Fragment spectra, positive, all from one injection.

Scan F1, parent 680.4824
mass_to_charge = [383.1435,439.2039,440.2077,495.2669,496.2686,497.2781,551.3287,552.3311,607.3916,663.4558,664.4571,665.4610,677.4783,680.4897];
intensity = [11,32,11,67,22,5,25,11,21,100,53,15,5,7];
label = ["","C26H32O4P+","","C30H40O4P+","","C30H42O4P+","C34H48O4P+","","C38H56O4P+ loss of C4H11N","C42H64O4P+ loss of NH3","C42H65O4P+•","","",""]
Annotation: [M+NH4]+ of C42H63O4P, probably Tris(2,4-di-tert-butylphenyl)phosphate, CC(C)(C)c1ccc(OP(=O)(Oc2ccc(C(C)(C)C)cc2C(C)(C)C)Oc2ccc(C(C)(C)C)cc2C(C)(C)C)c(C(C)(C)C)c1. Likely class: Organic phosphoric acids and derivatives. Elutes at 670 s.
Structure candidates for C42H63O4P [M+NH4]+, most likely first: 78% Tris(2,4-di-tert-butylphenyl)phosphate, CC(C)(C)c1ccc(OP(=O)(Oc2ccc(C(C)(C)C)cc2C(C)(C)C)Oc2ccc(C(C)(C)C)cc2C(C)(C)C)c(C(C)(C)C)c1; 22% something else

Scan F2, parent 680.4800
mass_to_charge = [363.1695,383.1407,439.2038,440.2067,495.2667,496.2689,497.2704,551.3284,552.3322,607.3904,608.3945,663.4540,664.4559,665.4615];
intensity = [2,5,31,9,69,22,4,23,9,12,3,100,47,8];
label = ["","C22H24O4P+","C26H32O4P+","","C30H40O4P+","","","C34H48O4P+","","C38H56O4P+ loss of C4H11N","","C42H64O4P+ loss of NH3","",""]
Annotation: [M+NH4]+ of C42H63O4P, probably Tris(2,4-di-tert-butylphenyl)phosphate, CC(C)(C)c1ccc(OP(=O)(Oc2ccc(C(C)(C)C)cc2C(C)(C)C)Oc2ccc(C(C)(C)C)cc2C(C)(C)C)c(C(C)(C)C)c1. Likely class: Organic phosphoric acids and derivatives. Elutes at 672 s.
Structure candidates for C42H63O4P [M+NH4]+, most likely first: 84% Tris(2,4-di-tert-butylphenyl)phosphate, CC(C)(C)c1ccc(OP(=O)(Oc2ccc(C(C)(C)C)cc2C(C)(C)C)Oc2ccc(C(C)(C)C)cc2C(C)(C)C)c(C(C)(C)C)c1; 16% something else

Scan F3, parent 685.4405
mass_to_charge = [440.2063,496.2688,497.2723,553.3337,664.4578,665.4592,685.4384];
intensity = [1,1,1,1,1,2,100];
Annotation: Best ion formula, uncertain: C42H63NaO4P+. Elutes at 673 s.

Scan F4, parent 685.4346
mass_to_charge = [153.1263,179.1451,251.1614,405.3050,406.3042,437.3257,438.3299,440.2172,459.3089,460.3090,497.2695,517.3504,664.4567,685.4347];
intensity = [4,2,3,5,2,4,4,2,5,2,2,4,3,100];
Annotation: Best ion formula, uncertain: C42H63NaO4P+. Another ion of the same compound would help confirm this. Elutes at 706 s.

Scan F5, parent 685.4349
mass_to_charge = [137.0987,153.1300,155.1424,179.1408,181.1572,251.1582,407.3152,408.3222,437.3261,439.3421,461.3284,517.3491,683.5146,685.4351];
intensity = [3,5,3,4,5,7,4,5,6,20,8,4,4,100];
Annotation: Best ion formula, uncertain: C42H63NaO4P+. Another ion of the same compound would help confirm this. Elutes at 716 s.

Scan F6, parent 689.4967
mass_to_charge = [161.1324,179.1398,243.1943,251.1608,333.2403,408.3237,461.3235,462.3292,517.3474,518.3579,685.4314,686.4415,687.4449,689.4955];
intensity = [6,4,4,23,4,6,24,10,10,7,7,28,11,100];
label = ["C12H17+","C10H20NaO+","C14H27O3+","C13H24NaO3+","","C25H44O4+•","","","C29H50NaO6+","C29H51NaO6+•","","","","C39H70NaO8+ precursor"]
Annotation: Likely formula C39H70O8 ([M+Na]+, ion C39H70NaO8+). Elutes at 721 s.

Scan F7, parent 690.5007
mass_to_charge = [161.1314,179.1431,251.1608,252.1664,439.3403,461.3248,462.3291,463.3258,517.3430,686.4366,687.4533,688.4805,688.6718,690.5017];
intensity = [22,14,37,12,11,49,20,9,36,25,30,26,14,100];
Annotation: Likely formula C39H70O8 ([M+Na]+, ion C39H70NaO8+). What was isolated is the M+1 isotope of that ion. Elutes at 723 s.

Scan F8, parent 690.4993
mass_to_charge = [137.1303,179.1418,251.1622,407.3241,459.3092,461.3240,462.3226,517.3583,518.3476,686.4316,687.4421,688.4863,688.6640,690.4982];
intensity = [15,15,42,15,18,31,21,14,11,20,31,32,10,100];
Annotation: Best ion formula, uncertain: C39H70NaO8+. What was isolated is the M+1 isotope of that ion. Elutes at 724 s.

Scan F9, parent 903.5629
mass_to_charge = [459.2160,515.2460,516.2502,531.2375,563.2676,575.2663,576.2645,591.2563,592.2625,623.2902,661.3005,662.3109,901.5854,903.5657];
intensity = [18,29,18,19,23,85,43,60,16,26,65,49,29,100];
label = ["","","","","C34H35N4O4+","C35H35N4O4+","C36H36N2O5+•","C35H35N4O5+","","C36H39N4O6+","C39H41N4O6+","C41H44NO7+","","C55H75N4O7+ precursor"]
Annotation: Best ion formula, uncertain: C55H75N4O7+. A better scan would help confirm this. Elutes at 727 s.
Structure candidates for C55H74N4O7 [M+H]+, most likely first: 13% C=Cc1c(C)c2cc3nc(c4c5nc(cc6[nH]c(cc1[nH]2)c(C)c6CC)C(C)=C5C(=O)OC4(O)C(=O)OC)C(CCC(=O)OCC=C(C)CCCC(C)CCCC(C)CCCC(C)C)C3C; 5% C=Cc1c(C)c2cc3nc(c4c5nc(cc6[nH]c(cc1[nH]2)c(C)c6CC)C(C)=C5C1(O)OOC41C(=O)OC)C(CCC(=O)OCC=C(C)CCCC(C)CCCC(C)CCCC(C)C)C3C; 82% something else

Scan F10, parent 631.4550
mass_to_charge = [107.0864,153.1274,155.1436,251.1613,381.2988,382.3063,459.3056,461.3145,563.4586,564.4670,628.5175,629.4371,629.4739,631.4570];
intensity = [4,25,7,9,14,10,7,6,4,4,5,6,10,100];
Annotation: Small ions: 155.1436 C10H19O+, 107.0864 C8H11+. Elutes at 728 s.

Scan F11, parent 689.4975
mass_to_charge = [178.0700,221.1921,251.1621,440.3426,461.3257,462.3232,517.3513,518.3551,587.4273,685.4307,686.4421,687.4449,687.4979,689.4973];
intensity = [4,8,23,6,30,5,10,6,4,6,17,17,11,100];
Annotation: Best ion formula, uncertain: C39H70NaO8+. A better scan would help confirm this. Elutes at 730 s.

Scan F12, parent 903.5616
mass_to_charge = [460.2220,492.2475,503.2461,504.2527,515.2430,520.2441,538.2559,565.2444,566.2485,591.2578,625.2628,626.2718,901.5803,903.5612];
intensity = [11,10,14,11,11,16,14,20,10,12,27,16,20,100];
label = ["C27H30N3O4+","C28H34N3O5+","C32H31N4O2+","C34H34NO3+","","C29H34N3O6+","","C33H33N4O5+","","C35H35N4O5+","C35H37N4O7+","C35H38N4O7+•","","C55H75N4O7+ precursor"]
Annotation: Best ion formula, uncertain: C55H75N4O7+. A better scan would help confirm this. Elutes at 737 s.
Structure candidates for C55H74N4O7 [M+H]+, most likely first: 16% C=Cc1c(C)c2cc3nc(c4c5nc(cc6[nH]c(cc1[nH]2)c(C)c6CC)C(C)=C5C(=O)OC4(O)C(=O)OC)C(CCC(=O)OCC=C(C)CCCC(C)CCCC(C)CCCC(C)C)C3C; 84% something else

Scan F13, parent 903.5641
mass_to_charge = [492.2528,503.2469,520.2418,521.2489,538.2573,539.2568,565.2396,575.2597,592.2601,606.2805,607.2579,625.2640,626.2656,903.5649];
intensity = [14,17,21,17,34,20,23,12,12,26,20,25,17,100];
label = ["C33H34NO3+","","C29H34N3O6+","C29H35N3O6+•","","","","C32H37N3O7+•","C36H36N2O6+•","C38H40NO6+","C35H35N4O6+","C35H37N4O7+","","C55H75N4O7+ precursor"]
Annotation: Best ion formula, uncertain: C55H75N4O7+. A better scan would help confirm this. Elutes at 738 s.
Structure candidates for C55H74N4O7 [M+H]+, most likely first: 14% C=Cc1c(C)c2cc3nc(c4c5nc(cc6[nH]c(cc1[nH]2)c(C)c6CC)C(C)=C5C(=O)OC4(O)C(=O)OC)C(CCC(=O)OCC=C(C)CCCC(C)CCCC(C)CCCC(C)C)C3C; 86% something else

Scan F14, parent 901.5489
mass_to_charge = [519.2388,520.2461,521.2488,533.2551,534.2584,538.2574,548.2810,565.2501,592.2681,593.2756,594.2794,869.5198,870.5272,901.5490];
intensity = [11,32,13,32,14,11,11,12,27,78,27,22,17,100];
label = ["","","","","","","C36H38NO4+","","C37H38NO6+","C35H37N4O5+","","C54H69N4O6+ loss of CH4O","C54H70N4O6+•","C55H73N4O7+ precursor"]
Annotation: Best ion formula, uncertain: C55H73N4O7+. The call may need more than this one scan. Elutes at 745 s.
Structure candidates for C55H72N4O7 [M+H]+, most likely first: 28% C=Cc1c(C)c2cc3nc(c4c5[nH]c(cc6nc(cc1[nH]2)C(C=O)=C6CC)c(C)c5C(=O)C4(O)C(=O)OC)C(CCC(=O)OCC=C(C)CCCC(C)CCCC(C)CCCC(C)C)C3C; 72% something else

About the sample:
Organism or sample type: Cyanobacteria
MS platform: maXis
Study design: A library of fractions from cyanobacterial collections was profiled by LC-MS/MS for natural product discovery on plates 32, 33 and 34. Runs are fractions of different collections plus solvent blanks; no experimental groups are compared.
Dataset: Cyanobacteria Plate 32 33 34
